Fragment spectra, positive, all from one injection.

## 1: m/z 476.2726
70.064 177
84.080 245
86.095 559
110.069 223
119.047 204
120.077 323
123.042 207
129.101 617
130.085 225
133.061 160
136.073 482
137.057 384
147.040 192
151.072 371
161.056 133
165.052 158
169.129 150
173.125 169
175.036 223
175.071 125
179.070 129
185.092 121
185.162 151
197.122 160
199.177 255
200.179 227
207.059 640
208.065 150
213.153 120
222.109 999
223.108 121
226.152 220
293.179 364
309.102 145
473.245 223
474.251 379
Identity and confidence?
By mass alone: 86.095 C5H12N+, 84.080 C5H10N+, 70.064 C4H8N+. Formula: undetermined. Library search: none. Eluted at 3.0 min.

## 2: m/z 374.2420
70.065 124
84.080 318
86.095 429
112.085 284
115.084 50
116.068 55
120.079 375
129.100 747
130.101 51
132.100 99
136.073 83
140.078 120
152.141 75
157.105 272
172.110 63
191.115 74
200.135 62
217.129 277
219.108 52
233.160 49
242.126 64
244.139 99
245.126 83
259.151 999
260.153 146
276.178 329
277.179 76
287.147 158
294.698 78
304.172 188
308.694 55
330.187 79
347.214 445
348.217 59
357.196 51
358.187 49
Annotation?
By mass alone: 86.095 C5H12N+, 84.080 C5H10N+, 70.065 C4H8N+. Formula: undetermined. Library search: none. Eluted at 3.1 min.

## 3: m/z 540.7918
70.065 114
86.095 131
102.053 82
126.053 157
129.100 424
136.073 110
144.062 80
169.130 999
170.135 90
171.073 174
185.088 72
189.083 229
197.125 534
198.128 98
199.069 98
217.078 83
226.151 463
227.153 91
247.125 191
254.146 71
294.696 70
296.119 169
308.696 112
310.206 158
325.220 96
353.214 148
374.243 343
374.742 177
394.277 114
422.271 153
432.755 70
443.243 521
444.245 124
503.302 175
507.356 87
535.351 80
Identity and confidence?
By mass alone: 102.053 C4H8NO2+, 86.095 C5H12N+, 70.065 C4H8N+. Formula: undetermined. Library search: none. Eluted at 3.1 min.

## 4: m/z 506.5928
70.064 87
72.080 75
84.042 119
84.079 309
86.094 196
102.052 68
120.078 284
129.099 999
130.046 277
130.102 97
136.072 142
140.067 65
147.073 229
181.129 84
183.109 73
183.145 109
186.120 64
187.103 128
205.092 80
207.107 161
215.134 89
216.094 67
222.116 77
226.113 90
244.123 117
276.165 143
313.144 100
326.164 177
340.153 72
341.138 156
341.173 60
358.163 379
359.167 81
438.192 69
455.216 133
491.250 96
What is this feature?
By mass alone: 84.079 C5H10N+, 72.080 C4H10N+, 70.064 C4H8N+. Formula: undetermined. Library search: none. Eluted at 3.3 min.

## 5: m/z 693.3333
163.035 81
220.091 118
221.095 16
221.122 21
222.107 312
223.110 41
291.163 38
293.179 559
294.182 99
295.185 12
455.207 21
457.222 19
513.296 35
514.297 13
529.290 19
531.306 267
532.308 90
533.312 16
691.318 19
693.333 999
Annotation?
Formula candidates: C33H49N4O12+, score 0.21. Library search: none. Eluted at 3.3 min.

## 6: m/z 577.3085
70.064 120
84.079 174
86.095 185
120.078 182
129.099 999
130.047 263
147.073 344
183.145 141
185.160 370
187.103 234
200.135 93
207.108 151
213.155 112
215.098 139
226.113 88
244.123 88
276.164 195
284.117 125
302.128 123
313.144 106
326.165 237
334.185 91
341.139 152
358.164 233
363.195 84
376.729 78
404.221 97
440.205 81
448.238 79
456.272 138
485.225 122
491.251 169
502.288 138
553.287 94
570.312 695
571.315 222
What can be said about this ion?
By mass alone: 70.064 C4H8N+. Formula: undetermined. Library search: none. Eluted at 3.4 min.

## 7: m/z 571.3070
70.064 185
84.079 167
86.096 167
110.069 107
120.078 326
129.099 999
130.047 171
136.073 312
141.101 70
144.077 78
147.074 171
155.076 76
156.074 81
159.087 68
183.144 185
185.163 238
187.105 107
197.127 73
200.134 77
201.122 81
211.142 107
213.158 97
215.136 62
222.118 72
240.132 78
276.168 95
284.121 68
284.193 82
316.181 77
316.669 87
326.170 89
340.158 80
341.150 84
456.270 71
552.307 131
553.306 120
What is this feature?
By mass alone: 86.096 C5H12N+, 84.079 C5H10N+, 70.064 C4H8N+. Formula: undetermined. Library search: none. Eluted at 3.5 min.

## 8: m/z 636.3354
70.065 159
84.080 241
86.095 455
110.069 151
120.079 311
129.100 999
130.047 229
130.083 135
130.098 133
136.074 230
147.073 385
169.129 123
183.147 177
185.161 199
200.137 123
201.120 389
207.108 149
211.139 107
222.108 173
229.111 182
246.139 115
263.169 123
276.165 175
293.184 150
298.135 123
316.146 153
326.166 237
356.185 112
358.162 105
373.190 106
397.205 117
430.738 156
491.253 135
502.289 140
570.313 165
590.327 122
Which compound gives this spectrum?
Neutral losses: CH2O2 to 590.327. By mass alone: 86.095 C5H12N+, 84.080 C5H10N+, 70.065 C4H8N+. Formula: undetermined. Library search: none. Eluted at 3.5 min.

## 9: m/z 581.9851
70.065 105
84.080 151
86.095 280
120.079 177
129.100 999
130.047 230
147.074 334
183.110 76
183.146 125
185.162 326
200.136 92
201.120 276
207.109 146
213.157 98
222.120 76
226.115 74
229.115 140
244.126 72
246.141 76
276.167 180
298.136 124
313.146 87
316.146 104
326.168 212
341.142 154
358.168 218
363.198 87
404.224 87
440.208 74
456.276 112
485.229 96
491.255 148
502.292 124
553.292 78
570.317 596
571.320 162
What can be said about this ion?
By mass alone: 86.095 C5H12N+, 84.080 C5H10N+, 70.065 C4H8N+. Formula: undetermined. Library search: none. Eluted at 3.5 min.

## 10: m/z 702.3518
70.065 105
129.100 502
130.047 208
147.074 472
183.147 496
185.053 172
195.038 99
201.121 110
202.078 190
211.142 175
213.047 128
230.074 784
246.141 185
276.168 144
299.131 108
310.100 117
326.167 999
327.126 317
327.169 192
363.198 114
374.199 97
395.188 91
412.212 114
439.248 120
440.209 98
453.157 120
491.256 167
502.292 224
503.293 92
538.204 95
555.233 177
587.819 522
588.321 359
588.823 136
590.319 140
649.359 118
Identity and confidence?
By mass alone: 70.065 C4H8N+. Formula: undetermined. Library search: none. Eluted at 3.6 min.

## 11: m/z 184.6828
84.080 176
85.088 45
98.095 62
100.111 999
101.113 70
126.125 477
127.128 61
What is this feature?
Formula: undetermined. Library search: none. Eluted at 3.7 min.

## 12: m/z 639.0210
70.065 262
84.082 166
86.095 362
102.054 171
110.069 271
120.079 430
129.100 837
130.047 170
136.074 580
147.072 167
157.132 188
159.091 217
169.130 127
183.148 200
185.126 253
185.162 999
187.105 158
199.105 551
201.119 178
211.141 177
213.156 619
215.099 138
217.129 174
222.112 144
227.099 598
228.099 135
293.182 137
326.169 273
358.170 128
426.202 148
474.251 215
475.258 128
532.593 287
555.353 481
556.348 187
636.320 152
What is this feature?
By mass alone: 159.091 C10H11N2+, 102.054 C4H8NO2+, 86.095 C5H12N+, 84.082 C5H10N+, 70.065 C4H8N+. Formula: undetermined. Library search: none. Eluted at 3.7 min.

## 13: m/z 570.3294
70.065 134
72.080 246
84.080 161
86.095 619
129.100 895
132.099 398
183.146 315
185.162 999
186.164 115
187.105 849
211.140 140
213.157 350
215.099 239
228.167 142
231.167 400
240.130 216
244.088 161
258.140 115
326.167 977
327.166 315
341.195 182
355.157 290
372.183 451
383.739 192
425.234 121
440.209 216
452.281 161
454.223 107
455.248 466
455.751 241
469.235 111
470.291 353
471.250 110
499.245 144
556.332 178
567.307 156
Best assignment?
By mass alone: 86.095 C5H12N+, 84.080 C5H10N+, 72.080 C4H10N+, 70.065 C4H8N+. Formula: undetermined. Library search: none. Eluted at 3.7 min.

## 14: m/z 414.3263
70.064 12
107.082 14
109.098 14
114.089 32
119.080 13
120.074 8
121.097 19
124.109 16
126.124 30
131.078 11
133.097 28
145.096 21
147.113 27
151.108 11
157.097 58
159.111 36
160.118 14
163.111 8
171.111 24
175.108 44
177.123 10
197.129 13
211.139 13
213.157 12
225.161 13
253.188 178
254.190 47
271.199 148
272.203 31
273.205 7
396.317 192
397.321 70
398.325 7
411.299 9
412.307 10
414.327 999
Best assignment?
Neutral losses: H2O to 396.317. By mass alone: 145.096 C6H13N2O2+, 70.064 C4H8N+. Formula: undetermined. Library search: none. Eluted at 3.9 min.

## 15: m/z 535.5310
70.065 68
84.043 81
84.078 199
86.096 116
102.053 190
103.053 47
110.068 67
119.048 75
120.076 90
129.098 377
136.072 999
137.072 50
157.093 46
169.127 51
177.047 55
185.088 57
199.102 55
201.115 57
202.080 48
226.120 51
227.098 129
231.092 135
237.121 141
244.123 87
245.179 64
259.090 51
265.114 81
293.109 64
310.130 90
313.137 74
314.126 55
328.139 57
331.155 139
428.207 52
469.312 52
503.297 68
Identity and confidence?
By mass alone: 86.096 C5H12N+, 70.065 C4H8N+. Formula: undetermined. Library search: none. Eluted at 4.2 min.

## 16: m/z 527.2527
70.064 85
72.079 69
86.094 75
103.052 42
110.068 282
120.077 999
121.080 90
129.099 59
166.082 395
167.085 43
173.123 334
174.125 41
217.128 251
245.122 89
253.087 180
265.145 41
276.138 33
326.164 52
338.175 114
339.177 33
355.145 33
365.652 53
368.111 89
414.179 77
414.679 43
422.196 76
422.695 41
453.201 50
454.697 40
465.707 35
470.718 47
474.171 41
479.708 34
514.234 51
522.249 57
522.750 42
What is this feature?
By mass alone: 72.079 C4H10N+, 70.064 C4H8N+. Formula: undetermined. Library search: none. Eluted at 4.2 min.

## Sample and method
Organism or sample type: Solanum tuberosum
MS platform: maXis
Preparation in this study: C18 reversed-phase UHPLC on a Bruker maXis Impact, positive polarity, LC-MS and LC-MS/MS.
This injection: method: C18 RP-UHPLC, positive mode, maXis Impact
Title: Food potato 2018
Accession: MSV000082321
